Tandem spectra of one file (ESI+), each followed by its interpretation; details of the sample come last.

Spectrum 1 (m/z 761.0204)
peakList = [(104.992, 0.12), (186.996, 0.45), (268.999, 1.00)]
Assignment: Likely salt cluster ion: C18H27O18Na10+. Estimated probability 0.85. RT 2.7 min.

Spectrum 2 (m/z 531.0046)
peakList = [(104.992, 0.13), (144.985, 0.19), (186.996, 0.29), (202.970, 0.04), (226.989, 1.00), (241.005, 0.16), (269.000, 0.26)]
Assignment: Likely inorganic or metal-containing ion. A better scan would help confirm this. Estimated probability 0.74. RT 2.7 min.

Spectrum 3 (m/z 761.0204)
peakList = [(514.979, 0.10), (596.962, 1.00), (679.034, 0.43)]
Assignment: Likely salt cluster ion: C18H27O18Na10+. A better scan would help confirm this. Estimated probability 0.84. RT 2.7 min.

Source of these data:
Instrument: LTQ Velos ETD
Study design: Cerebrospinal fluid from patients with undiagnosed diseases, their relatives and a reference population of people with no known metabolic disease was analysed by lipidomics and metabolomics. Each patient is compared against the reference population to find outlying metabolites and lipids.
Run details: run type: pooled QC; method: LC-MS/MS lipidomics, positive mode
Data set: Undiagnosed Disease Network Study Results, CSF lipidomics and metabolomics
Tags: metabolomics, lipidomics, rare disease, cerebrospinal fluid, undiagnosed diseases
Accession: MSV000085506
